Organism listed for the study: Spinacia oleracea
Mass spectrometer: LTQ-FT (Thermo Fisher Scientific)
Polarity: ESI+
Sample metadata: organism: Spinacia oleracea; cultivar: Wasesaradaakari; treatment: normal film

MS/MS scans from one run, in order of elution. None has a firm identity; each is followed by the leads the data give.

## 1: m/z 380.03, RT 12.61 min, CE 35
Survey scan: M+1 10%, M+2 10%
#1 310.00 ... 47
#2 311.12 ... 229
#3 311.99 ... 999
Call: Likely inorganic or metal-containing ion. A better scan would help confirm this.

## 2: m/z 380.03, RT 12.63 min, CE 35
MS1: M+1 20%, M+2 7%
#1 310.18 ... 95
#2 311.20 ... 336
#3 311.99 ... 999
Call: Likely inorganic or metal-containing ion. A better scan would help confirm this.

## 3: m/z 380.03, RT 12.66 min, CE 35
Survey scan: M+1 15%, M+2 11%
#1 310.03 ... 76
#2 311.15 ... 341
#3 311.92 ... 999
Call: Likely inorganic or metal-containing ion. A better scan would help confirm this.

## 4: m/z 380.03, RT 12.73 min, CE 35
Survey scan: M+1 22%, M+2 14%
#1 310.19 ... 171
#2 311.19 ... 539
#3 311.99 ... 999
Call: Likely inorganic or metal-containing ion. A better scan would help confirm this.

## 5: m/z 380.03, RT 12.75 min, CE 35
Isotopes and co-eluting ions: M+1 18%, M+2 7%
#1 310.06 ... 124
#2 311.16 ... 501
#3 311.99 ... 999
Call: Likely inorganic or metal-containing ion. A better scan would help confirm this.

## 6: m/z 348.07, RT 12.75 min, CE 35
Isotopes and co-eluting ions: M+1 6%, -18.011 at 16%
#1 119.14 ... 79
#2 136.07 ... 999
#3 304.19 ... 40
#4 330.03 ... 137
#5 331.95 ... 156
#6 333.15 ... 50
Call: Ion formula probably C10H15N5O7P+. This spectrum alone may not be enough to confirm it.

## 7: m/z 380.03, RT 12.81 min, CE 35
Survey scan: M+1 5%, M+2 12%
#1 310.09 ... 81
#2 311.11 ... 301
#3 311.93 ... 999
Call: Likely inorganic or metal-containing ion. A better scan would help confirm this.

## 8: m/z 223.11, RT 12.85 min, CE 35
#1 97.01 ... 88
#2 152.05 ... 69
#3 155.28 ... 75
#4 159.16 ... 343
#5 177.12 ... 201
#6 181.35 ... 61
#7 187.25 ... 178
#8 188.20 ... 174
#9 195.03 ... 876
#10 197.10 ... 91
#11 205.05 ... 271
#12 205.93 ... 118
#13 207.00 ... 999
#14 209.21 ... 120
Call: Ion formula probably C11H15N2O3+. This spectrum alone may not be enough to confirm it.
